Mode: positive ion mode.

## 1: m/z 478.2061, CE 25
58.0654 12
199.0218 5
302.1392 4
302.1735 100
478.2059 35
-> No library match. No formula scored well. Precursor loses C6H8O6 to 302.1735. Small ions: 58.0654 C3H8N+.

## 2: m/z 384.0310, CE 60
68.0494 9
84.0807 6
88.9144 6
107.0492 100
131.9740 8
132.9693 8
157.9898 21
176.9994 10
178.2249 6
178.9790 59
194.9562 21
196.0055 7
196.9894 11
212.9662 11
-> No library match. No formula scored well. Small ions: 107.0492 C7H7O+, 84.0807 C5H10N+, 68.0494 C4H6N+.

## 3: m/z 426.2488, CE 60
56.9648 6
58.0653 100 C3H8N+
69.0334 9 C4H5O+
81.0336 4 C5H5O+
85.0283 12 C4H5O2+
97.0283 5 C5H5O2+
105.0697 6 C8H9+
130.0652 29 C9H8N+
137.0597 4 C8H9O2+
206.0488 4
208.9899 6
262.0064 5
-> Ion formula probably C22H36NO7+. A better scan would help confirm this. Confidence 0.88.

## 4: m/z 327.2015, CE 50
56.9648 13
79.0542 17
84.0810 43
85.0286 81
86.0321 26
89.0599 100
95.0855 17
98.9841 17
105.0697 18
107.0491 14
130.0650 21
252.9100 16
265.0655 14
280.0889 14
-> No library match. No formula scored well. Small ions: 107.0491 C7H7O+, 105.0697 C8H9+, 95.0855 C7H11+, 89.0599 C4H9O2+, 85.0286 C4H5O2+, 84.0810 C5H10N+, 79.0542 C6H7+. Possible markers: 89.0599 (polyethylene glycol unit), 84.0810 (lysine or pipecolate immonium).

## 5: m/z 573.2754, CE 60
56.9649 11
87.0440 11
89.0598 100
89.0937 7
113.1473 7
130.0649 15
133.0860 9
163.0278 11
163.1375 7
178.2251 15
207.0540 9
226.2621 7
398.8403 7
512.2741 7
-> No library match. No formula scored well. Small ions: 133.0860 C6H13O3+, 130.0649 C9H8N+, 89.0598 C4H9O2+, 87.0440 C4H7O2+. Possible markers: 130.0649 (indole methylene), 89.0598 (polyethylene glycol unit).

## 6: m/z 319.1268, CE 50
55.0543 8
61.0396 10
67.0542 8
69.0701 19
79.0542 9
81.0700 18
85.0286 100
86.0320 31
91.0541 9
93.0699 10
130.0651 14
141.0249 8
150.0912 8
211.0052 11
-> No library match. No formula scored well. Small ions: 150.0912 C9H12NO+, 130.0651 C9H8N+, 93.0699 C7H9+, 91.0541 C7H7+, 85.0286 C4H5O2+, 81.0700 C6H9+, 79.0542 C6H7+, 69.0701 C5H9+, 67.0542 C5H7+, 55.0543 C4H7+.

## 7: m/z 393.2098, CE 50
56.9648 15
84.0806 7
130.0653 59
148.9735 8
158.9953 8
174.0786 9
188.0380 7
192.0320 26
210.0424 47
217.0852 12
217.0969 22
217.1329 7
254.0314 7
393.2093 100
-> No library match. No formula scored well. Small ions: 130.0653 C9H8N+, 84.0806 C5H10N+. Possible markers: 130.0653 (indole methylene).

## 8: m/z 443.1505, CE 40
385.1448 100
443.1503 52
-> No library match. Formula candidates: C28H19N4O2+ (score 0.43, explains 94%).

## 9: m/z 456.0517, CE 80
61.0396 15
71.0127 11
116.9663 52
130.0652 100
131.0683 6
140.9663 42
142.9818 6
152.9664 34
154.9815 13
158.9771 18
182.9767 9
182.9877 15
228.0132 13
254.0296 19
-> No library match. No formula scored well. Small ions: 130.0652 C9H8N+, 71.0127 C3H3O2+. Possible markers: 130.0652 (indole methylene).

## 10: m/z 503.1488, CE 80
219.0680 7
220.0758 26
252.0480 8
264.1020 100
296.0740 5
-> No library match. Formula candidates: C24H27N2O8S+ (score 0.71, explains 100%). If C24H27N2O8S+: main product ions: 296.0740 C17H14NO2S+, 264.1020 C17H14NO2+, 252.0480 C15H10NOS+, 220.0758 C15H10NO+.

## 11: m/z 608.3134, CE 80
70.0653 7
73.0284 9 C3H5O2+
85.0285 25 C4H5O2+
87.0440 16 C4H7O2+
89.0599 100 C4H9O2+
95.0129 35 C5H3O2+
121.9631 4
130.0650 12
178.2255 16
308.0766 5 C14H14NO7+
378.4148 5
493.7090 4
517.0551 4
557.8284 5
-> Ion C24H50NO16+, likely [M+NH4]+ of C24H46O16; structure open. A better scan would help confirm this. Confidence 0.89.
Structure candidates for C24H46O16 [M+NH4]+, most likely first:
O=C(O)C1OC(OCCOCCOCCOCCOCCOCCOCCOCCOCCO)C(O)C(O)C1O (in silico) 0.10
something else 0.90

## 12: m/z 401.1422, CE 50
81.0699 5 C6H9+
85.0284 8 C4H5O2+
89.0597 5 C4H9O2+
103.0389 13 C4H7O3+
107.0492 4 C7H7O+
119.0854 6 C9H11+
130.0652 17
178.2277 6
189.1389 25
199.0644 5
207.1499 4
225.1098 100 C10H18NaO4+
225.1600 5
225.1966 5
-> Ion formula probably C16H26NaO10+. A better scan would help confirm this. Confidence 0.89.

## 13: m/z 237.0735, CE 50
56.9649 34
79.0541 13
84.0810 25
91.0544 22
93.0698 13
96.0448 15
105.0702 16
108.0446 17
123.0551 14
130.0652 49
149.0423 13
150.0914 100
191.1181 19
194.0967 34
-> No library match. No formula scored well. Small ions: 130.0652 C9H8N+, 108.0446 C6H6NO+, 105.0702 C8H9+, 96.0448 C5H6NO+, 93.0698 C7H9+, 91.0544 C7H7+, 84.0810 C5H10N+, 79.0541 C6H7+. Possible markers: 130.0652 (indole methylene), 91.0544 (benzyl or tropylium), 84.0810 (lysine or pipecolate immonium).

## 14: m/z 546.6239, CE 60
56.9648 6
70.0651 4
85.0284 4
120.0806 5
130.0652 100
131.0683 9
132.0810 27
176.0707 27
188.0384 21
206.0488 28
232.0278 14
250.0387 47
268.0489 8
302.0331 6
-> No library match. No formula scored well. Small ions: 132.0810 C9H10N+, 130.0652 C9H8N+. Possible markers: 130.0652 (indole methylene).

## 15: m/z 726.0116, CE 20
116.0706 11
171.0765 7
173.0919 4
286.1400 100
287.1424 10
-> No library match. No formula scored well. Small ions: 171.0765 C7H11N2O3+, 116.0706 C5H10NO2+.

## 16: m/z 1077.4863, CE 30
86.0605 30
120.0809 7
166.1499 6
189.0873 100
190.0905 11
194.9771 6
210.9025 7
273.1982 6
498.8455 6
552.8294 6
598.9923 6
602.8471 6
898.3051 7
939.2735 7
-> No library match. No formula scored well. Small ions: 120.0809 C8H10N+, 86.0605 C4H8NO+.

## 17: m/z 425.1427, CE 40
107.0490 10 C7H7O+
108.9188 7
130.0650 14
177.0549 6 C10H9O3+
189.0547 7 C11H9O3+
231.1120 9
236.9536 7
249.0761 13 C13H13O5+
249.1101 100 C12H18NaO4+
249.1460 23 C13H22NaO3+
267.0539 17
267.7529 6
285.0637 8
359.8181 6
-> Ion formula probably C18H26NaO10+. A better scan would help confirm this. Confidence 0.73.

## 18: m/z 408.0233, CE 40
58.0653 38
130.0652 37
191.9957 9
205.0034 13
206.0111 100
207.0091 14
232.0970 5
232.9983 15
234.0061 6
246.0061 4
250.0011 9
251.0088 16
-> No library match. No formula scored well. Small ions: 130.0652 C9H8N+, 58.0653 C3H8N+. Possible markers: 130.0652 (indole methylene).

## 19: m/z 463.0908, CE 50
156.0212 9 C7H7ClNO+
259.0635 6 C14H12ClN2O+
287.0582 100 C15H12ClN2O2+
-> Ion C21H20ClN2O8+, likely [M+H]+ of C21H19ClN2O8; structure open. A better scan would help confirm this. Confidence 0.92.

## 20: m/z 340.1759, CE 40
79.0543 7 C6H7+
85.0286 100 C4H5O2+
105.0701 14 C8H9+
133.0650 41 C9H9O+
144.1019 5 C7H14NO2+
237.0803 14
255.0904 21
-> Ion formula probably C17H26NO6+. Confidence 0.57.

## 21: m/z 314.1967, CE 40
60.0809 5 C3H10N+
67.0544 6 C5H7+
85.0288 16 C4H5O2+
86.0603 5 C4H8NO+
91.0544 5 C7H7+
93.0702 24 C7H9+
111.0808 100 C7H11O+
131.0003 5
182.0500 34
188.0245 5
200.8950 8
213.0436 7
218.9053 15
227.0217 7
-> Ion formula probably C16H28NO5+. Confidence 0.85.

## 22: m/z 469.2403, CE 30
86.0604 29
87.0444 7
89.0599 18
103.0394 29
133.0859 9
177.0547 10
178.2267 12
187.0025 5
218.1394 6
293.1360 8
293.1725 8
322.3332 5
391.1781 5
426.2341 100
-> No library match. Formula candidates: C19H37N2O11+ (score 0.11, explains 63%). Precursor loses HNCO to 426.2341. Small ions: 133.0859 C6H13O3+, 103.0394 C4H7O3+, 89.0599 C4H9O2+, 87.0444 C4H7O2+, 86.0604 C4H8NO+. Possible markers: 89.0599 (polyethylene glycol unit).

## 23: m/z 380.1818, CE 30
120.0810 67 C8H10N+
130.0651 14 C9H8N+
151.0752 5 C9H11O2+
168.1098 5
179.0003 5
189.1021 6 C11H13N2O+
204.0651 7 C11H10NO3+
204.1018 8 C12H14NO2+
205.0159 19
218.0814 12 C12H12NO3+
222.1129 9 C12H16NO3+
223.0276 16
235.1078 100 C12H15N2O3+
241.0385 7
-> Ion C18H26N3O6+, likely [M+H]+ of C18H25N3O6; structure open. Confidence 0.78.
Structure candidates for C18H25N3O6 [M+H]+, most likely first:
Asp-Phe-Val, CC(C)C(NC(=O)C(Cc1ccccc1)NC(=O)C(N)CC(=O)O)C(=O)O 0.20
Phe-Asp-Val, CC(C)C(NC(=O)C(CC(=O)O)NC(=O)C(N)Cc1ccccc1)C(=O)O 0.12
CC(C)C(NC(=O)C(Cc1ccccc1)NC(=O)C(CO)NC=O)C(=O)O (in silico) 0.05
something else 0.63

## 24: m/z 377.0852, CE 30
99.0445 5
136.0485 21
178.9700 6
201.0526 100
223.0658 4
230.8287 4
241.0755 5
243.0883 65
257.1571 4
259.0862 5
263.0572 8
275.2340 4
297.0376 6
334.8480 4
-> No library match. No formula scored well. Precursor loses C6H8O6 to 201.0526. Small ions: 99.0445 C5H7O2+.

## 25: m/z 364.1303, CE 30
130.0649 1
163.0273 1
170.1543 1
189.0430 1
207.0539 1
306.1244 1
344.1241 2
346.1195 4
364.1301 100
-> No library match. No formula scored well. Precursor loses H2O to 346.1195, HF to 344.1241. Small ions: 130.0649 C9H8N+.

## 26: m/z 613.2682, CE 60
437.2357 100 C18H38NaO10+
-> Ion C24H46NaO16+, likely [M+Na]+ of C24H46O16; structure open. This ion alone may not settle the call. Confidence 0.87.

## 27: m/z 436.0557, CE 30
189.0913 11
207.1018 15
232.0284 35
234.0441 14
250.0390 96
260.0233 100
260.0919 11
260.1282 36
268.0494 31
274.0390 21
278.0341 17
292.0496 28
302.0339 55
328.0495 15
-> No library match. Formula candidates: C19H19ClN3O3S2+ (score 0.13, explains 96%). Precursor loses C6H8O6 to 260.0233.

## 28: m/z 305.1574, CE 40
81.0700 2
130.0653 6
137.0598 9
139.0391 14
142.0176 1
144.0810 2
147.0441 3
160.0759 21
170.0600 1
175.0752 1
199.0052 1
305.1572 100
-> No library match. No formula scored well. Small ions: 81.0700 C6H9+.

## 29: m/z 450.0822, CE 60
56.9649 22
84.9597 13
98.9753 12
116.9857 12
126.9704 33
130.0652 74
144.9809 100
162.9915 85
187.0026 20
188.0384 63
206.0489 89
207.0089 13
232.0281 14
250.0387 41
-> Probably not a sample metabolite as such: calcium adduct ion, CaC17H23O10Na+. Confidence 0.56.

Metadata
Source given for the study: Homo sapiens
Study: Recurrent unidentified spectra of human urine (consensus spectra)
